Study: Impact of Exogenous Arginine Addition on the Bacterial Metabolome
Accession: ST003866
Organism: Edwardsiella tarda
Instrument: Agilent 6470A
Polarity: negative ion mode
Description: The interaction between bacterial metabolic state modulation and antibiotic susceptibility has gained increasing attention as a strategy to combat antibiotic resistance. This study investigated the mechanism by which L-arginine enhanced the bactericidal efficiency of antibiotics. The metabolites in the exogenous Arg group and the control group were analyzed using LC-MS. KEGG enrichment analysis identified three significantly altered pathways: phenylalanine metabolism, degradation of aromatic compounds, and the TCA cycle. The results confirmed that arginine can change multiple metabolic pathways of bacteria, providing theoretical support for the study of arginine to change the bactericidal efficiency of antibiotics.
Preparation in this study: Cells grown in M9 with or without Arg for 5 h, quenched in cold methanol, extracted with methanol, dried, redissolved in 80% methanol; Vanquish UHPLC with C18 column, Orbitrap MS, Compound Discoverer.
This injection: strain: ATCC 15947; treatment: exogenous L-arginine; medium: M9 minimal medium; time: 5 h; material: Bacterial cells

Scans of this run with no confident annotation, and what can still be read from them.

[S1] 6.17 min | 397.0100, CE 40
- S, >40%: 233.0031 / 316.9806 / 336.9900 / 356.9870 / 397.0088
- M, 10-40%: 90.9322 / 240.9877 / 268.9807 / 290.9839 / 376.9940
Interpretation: Likely metal adduct ion. The spectrum may be mixed.

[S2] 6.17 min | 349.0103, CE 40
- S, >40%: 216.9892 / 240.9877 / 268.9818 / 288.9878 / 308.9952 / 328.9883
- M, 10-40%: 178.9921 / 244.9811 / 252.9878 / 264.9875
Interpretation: Mass differences fit C2H4O2 to 288.9878. No formula scored well. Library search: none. The spectrum may be mixed.

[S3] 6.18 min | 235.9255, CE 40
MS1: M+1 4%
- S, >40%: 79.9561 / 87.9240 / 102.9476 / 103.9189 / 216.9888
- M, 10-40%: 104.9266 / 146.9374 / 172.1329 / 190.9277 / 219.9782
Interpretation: Likely inorganic or metal-containing ion.

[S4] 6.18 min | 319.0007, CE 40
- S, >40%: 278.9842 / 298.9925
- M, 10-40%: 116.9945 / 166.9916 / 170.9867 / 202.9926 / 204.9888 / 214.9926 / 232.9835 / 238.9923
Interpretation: Mass differences fit HF to 298.9925. No formula scored well. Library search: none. The spectrum may be mixed.

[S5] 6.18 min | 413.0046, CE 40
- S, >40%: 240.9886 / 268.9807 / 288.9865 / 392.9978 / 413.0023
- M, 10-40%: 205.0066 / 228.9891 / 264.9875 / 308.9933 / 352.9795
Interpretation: Mass differences fit HF to 392.9978, C2H4O2 to 352.9795. No formula scored well. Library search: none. The spectrum may be mixed.

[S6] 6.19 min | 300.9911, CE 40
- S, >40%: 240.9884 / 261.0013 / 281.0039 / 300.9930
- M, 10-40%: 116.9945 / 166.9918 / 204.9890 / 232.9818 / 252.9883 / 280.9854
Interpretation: Mass differences fit HF to 280.9854, CH4S to 252.9883. No formula scored well. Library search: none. The spectrum may be mixed.

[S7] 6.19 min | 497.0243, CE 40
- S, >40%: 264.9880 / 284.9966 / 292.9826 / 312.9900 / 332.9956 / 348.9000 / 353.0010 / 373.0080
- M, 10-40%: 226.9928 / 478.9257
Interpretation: No formula scored well. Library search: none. The spectrum may be mixed.

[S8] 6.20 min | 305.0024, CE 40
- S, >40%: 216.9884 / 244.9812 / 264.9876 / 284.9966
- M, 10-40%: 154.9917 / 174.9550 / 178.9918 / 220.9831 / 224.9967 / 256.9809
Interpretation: Likely metal adduct ion. The spectrum may be mixed.

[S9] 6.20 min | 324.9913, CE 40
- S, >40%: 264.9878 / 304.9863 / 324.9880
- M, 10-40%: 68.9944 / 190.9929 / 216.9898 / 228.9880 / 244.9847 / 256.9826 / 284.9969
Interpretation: Likely metal adduct ion. The spectrum may be mixed.

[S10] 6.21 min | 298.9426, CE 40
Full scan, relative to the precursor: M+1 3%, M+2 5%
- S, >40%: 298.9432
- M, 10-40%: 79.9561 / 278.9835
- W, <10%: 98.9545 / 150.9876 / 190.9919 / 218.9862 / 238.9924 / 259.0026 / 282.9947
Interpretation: Likely inorganic or metal-containing ion. A better scan would help confirm this.

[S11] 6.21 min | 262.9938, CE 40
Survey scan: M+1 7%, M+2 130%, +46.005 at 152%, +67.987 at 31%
- S, >40%: 222.9987 / 242.9837 / 262.9941 [C11HF6O- (precursor)]
- M, 10-40%: 128.9945 / 166.9919 / 194.9868 [C7F5O- (C4HF lost)] / 202.9920 / 214.9924 / 222.9808 / 243.0080
Interpretation: Best ion formula, uncertain: C11HF6O-. Another ion of the same compound would help confirm this.

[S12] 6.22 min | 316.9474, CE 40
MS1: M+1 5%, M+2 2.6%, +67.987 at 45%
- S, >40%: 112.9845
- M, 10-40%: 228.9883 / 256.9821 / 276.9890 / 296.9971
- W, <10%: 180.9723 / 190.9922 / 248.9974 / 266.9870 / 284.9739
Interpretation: Probably not a sample metabolite as such: salt cluster ion, C5HO6F6Na2-.

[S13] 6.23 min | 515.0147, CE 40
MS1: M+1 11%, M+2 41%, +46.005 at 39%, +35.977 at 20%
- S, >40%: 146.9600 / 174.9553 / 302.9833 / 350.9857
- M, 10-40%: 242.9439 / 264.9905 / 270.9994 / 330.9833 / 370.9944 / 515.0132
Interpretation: Likely inorganic or metal-containing ion. A better scan would help confirm this.

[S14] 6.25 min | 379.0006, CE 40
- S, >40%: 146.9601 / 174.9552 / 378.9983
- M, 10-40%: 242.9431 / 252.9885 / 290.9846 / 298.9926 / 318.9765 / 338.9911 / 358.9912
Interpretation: Mass differences fit HF to 358.9912, C2H4O2 to 318.9765. No formula scored well. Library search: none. The spectrum may be mixed.

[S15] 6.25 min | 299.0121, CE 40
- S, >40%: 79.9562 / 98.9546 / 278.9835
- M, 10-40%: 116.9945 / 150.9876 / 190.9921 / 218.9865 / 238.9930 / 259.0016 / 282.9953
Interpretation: Likely inorganic or metal-containing ion. A better scan would help confirm this. The spectrum may be mixed.

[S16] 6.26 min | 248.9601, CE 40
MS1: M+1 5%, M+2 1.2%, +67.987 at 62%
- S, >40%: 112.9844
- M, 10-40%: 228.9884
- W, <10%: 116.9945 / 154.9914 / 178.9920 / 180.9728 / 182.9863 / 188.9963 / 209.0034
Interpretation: Probably not a sample metabolite as such: salt cluster ion, C4O4F6Na-.

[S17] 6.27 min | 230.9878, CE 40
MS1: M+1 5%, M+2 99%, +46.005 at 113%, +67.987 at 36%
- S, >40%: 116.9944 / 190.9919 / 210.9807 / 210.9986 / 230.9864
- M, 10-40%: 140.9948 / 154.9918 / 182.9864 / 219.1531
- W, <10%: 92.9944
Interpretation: Mass differences fit HF to 210.9807. No formula scored well. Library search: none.

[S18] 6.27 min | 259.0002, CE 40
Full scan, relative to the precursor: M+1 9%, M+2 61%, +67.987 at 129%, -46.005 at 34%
- S, >40%: 190.9920 / 192.9886 [C7HF4O2- (CH3FO2 lost)] / 218.9868 / 238.9928 / 259.0014 [C8H4F5O4- (precursor)]
- M, 10-40%: 142.9914 [C4F5-] / 146.9373 / 188.9972 / 210.9997 [C7H3F4O3- (CHFO lost)] / 230.9850
Interpretation: Best ion formula, uncertain: C8H4F5O4-. Another ion of the same compound would help confirm this.

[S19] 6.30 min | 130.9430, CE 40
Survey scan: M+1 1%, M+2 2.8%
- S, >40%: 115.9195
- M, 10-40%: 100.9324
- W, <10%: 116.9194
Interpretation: Likely inorganic or metal-containing ion.

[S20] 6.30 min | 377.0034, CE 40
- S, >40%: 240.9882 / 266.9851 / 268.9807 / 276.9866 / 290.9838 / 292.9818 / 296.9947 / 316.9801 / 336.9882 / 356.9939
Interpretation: Likely metal adduct ion. The spectrum may be mixed.

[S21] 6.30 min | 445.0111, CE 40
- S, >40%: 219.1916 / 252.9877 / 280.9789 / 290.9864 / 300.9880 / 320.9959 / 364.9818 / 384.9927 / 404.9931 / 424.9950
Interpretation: Likely metal adduct ion. The spectrum may be mixed.

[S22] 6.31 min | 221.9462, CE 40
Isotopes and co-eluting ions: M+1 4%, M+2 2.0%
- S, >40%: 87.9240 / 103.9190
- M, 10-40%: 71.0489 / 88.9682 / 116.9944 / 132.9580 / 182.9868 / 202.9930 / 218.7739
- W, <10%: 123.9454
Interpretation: Likely inorganic or metal-containing ion.

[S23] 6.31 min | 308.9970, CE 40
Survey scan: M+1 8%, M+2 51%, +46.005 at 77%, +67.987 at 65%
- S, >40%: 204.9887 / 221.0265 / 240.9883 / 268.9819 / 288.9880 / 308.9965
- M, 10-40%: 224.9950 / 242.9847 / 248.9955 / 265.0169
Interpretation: Best ion formula, uncertain: C12H3F6O3-.

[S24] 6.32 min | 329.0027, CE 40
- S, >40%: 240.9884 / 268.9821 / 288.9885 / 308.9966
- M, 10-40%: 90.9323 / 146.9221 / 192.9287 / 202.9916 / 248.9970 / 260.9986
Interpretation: Mass differences fit HF to 308.9966, C2H4O2 to 268.9821. No formula scored well. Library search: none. The spectrum may be mixed.

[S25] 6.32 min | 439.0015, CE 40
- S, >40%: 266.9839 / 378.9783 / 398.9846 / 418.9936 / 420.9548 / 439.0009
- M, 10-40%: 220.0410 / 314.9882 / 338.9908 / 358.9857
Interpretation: Mass differences fit HF to 418.9936, C2H4O2 to 378.9783. No formula scored well. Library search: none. The spectrum may be mixed.

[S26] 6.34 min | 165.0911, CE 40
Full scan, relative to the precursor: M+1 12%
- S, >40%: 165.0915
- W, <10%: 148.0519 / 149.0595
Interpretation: Best ion formula, uncertain: C10H13O2-. Another ion of the same compound would help confirm this.

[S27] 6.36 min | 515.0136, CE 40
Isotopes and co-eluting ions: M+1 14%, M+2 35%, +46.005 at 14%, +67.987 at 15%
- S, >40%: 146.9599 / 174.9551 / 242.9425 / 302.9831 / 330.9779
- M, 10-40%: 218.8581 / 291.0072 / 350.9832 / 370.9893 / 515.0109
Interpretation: Likely inorganic or metal-containing ion. A better scan would help confirm this.

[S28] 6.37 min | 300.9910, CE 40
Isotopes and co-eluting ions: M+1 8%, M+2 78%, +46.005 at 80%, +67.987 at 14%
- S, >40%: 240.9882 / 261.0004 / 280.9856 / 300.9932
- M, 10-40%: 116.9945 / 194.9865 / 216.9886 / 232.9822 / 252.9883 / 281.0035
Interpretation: Mass differences fit HF to 280.9856, CH4S to 252.9883. No formula scored well. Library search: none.

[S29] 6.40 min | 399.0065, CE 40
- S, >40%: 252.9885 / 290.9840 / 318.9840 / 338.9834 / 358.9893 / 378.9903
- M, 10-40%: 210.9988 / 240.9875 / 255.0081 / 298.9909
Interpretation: Mass differences fit C2H4O2 to 338.9834. Ranked ion formulas (unconfirmed): C13H11N4O7S2- 0.20. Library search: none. The spectrum may be mixed.

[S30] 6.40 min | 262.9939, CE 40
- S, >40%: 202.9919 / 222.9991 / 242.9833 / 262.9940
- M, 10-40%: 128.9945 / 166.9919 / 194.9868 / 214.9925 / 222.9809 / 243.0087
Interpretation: Best ion formula, uncertain: C11HF6O-. Another ion of the same compound would help confirm this. The spectrum may be mixed.

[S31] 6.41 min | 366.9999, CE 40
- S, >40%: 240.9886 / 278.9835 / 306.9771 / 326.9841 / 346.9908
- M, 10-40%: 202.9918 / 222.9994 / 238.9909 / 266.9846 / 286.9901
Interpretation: Mass differences fit HF to 346.9908, C2H4O2 to 306.9771. No formula scored well. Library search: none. The spectrum may be mixed.

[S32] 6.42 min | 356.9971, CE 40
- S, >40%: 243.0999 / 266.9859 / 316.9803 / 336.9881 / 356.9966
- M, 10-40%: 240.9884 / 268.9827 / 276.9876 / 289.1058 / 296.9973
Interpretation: Mass differences fit HF to 336.9881. No formula scored well. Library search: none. The spectrum may be mixed.

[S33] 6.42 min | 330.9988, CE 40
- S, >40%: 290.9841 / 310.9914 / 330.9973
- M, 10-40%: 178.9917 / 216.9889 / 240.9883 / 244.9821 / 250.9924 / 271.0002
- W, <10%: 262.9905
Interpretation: Likely metal adduct ion. The spectrum may be mixed.

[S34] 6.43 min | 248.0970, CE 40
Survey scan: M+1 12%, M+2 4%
- S, >40%: 112.9844 / 180.0340 [C6H6N5S- (C5H8 lost)] / 248.0974 [C11H14N5S- (precursor)]
- M, 10-40%: 165.0103 / 178.0183 [C6H4N5S- (C5H10 lost)] / 179.0260 / 228.9885
- W, <10%: 57.9744 [CNS-] / 134.0459 [C5H4N5-] / 190.0185 [C7H4N5S- (C4H10 lost)]
Interpretation: Ion C11H14N5S-, likely [M-H]- of C11H15N5S; structure open. Class: Imidazopyrimidines.
Chance of each structure for C11H15N5S [M-H]-: N-(3-methylbut-2-enyl)-2-methylsulfanyl-7H-purin-6-amine, CSc1nc(NCC=C(C)C)c2[nH]cnc2n1 (0.43); N-(3-methylbut-2-enyl)-8-methylsulfanyl-7H-purin-6-amine, CSc1nc2ncnc(NCC=C(C)C)c2[nH]1 (0.09); not listed (0.48)
